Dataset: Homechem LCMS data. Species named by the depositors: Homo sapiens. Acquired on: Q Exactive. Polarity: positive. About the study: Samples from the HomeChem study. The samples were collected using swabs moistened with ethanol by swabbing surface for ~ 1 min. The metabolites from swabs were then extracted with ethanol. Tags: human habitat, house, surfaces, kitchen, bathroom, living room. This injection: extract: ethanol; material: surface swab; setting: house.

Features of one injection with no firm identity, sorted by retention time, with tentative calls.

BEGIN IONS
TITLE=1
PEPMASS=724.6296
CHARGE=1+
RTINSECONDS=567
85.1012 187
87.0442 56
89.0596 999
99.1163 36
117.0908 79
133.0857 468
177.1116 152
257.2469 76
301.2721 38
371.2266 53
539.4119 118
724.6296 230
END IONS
Low-mass fragments fit 117.0908 C6H13O2+, 89.0596 C4H9O2+, 87.0442 C4H7O2+, 85.1012 C6H13+.

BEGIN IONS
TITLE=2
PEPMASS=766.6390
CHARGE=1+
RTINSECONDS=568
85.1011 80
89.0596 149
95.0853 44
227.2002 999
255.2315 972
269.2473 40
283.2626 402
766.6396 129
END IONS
Ion formula probably C42H88NO10+.
Fragment ions: 85.1011: C6H13+; 95.0853: C7H11+; 227.2002: C14H27O2+; 255.2315: C16H31O2+; 269.2473: C17H33O2+; 283.2626: C18H35O2+; 766.6396: C42H88NO10+ (precursor)
Chance of each structure for C42H84O10 [M+NH4]+: 0.14 CCCCCCCCCCCCCC(=O)OCCOCCOCCOCCOCCOCCOCCOCCOCCCCCCCCCCCC (in silico); 0.03 CCCCCCCCCCCCCCOCCOCCOCCOCCOCCOCCOCCOCCOC(=O)CCCCCCCCCCC (in silico); 0.83 something else

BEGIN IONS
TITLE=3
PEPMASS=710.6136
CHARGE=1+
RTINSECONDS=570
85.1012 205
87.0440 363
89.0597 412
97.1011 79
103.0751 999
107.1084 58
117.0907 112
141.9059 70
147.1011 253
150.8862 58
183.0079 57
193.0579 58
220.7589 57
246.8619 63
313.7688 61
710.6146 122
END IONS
Low-mass fragments fit 147.1011 C7H15O3+, 117.0907 C6H13O2+, 103.0751 C5H11O2+, 97.1011 C7H13+, 89.0597 C4H9O2+, 87.0440 C4H7O2+, 85.1012 C6H13+.

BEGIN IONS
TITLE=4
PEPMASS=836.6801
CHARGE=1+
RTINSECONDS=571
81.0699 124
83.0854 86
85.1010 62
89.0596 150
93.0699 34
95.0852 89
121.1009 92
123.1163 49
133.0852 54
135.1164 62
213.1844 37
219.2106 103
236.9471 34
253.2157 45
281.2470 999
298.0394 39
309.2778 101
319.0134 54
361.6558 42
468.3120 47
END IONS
Low-mass fragments fit 135.1164 C10H15+, 121.1009 C9H13+, 95.0852 C7H11+, 89.0596 C4H9O2+, 85.1010 C6H13+, 83.0854 C6H11+, 81.0699 C6H9+.

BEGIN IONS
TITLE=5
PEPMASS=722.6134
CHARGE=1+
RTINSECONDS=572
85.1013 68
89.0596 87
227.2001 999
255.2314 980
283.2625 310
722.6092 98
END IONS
Tentative formulas, best first: C40H84NO9+ (94% of fragment height). Assuming C40H84NO9+: main product ions: 283.2625 C18H35O2+, 255.2314 C16H31O2+, 227.2001 C14H27O2+, 85.1013 C6H13+.

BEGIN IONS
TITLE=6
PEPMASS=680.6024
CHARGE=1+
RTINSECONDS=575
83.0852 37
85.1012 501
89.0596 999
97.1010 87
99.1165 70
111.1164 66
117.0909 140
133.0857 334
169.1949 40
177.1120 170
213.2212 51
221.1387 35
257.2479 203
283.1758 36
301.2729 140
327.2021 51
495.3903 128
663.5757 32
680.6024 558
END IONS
Likely formula C38H78O8 ([M+NH4]+, ion C38H82NO8+). Class: Organooxygen compounds.
Fragment ions: 85.1012: C6H13+; 97.1010: C7H13+; 99.1165: C7H15+; 111.1164: C8H15+; 117.0909: C6H13O2+; 169.1949: C12H25+; 213.2212: C14H29O+; 257.2479: C16H33O2+; 301.2729: C18H37O3+; 680.6024: C38H82NO8+ (precursor)
Chance of each structure for C38H78O8 [M+NH4]+: 0.30 CCCCCCCCCCCCOCCOCCOCCOCCOCCOCCOCCOCCCCCCCCCCCC; 0.04 CCCCCCCCCCCCCCCCCCCCCCCCOCCOCCOCCOCCOCCOCCOCCO (in silico); 0.66 something else

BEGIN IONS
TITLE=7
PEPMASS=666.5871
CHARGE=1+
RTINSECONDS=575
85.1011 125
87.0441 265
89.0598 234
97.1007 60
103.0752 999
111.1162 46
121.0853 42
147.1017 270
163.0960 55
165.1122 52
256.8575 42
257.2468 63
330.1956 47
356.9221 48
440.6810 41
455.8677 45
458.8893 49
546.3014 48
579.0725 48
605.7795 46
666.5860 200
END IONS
Low-mass fragments fit 165.1122 C7H17O4+, 163.0960 C7H15O4+, 147.1017 C7H15O3+, 103.0752 C5H11O2+, 97.1007 C7H13+, 89.0598 C4H9O2+, 87.0441 C4H7O2+, 85.1011 C6H13+.

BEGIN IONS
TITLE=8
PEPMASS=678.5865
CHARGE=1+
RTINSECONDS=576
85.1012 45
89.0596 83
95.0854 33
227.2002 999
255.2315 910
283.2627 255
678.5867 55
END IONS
Tentative formulas, best first: C38H80NO8+ (95% of fragment height). Assuming C38H80NO8+: fragment formulas: 283.2627 C18H35O2+, 255.2315 C16H31O2+, 227.2002 C14H27O2+, 85.1012 C6H13+.
